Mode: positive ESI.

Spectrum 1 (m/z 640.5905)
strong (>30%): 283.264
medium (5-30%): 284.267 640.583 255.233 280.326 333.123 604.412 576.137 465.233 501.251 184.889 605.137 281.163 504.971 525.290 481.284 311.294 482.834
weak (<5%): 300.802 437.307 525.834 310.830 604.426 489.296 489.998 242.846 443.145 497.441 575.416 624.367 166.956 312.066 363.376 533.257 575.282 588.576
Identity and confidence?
Ion formula probably C39H78NO5+. A better scan would help confirm this. Estimated probability 0.85. The spectrum may be mixed. Elutes at 9.7 min. CE 15.
Assigned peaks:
640.583 = C39H78NO5+ (precursor)
311.294 = C20H39O2+
283.264 = C18H35O2+
255.233 = C16H31O2+

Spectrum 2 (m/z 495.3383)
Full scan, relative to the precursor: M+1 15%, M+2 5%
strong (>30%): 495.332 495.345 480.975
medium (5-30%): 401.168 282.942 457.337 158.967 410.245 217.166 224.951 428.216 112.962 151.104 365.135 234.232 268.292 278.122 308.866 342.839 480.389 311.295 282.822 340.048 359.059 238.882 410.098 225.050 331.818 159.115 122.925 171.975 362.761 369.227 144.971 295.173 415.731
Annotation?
Likely multiply charged ion. This ion alone may not settle the call. Estimated probability 0.90. Elutes at 10.4 min. CE 15.

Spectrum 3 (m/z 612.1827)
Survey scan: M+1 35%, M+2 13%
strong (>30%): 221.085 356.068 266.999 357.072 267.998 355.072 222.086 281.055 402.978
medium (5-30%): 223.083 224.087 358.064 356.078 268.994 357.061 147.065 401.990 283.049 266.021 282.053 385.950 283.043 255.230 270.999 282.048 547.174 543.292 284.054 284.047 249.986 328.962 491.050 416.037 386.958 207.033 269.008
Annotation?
Likely siloxane background ion. Estimated probability 0.95. Elutes at 12.8 min. CE 15.

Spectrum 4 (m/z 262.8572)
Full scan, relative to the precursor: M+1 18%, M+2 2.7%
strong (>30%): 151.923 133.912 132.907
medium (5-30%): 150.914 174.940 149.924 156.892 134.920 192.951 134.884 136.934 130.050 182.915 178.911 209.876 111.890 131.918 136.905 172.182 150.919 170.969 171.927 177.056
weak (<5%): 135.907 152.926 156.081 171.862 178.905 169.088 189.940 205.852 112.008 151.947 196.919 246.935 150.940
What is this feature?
Formula: undetermined. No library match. Elutes at 13.8 min. CE 15.

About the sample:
Mass spectrometer: Waters SYNAPT G2-S
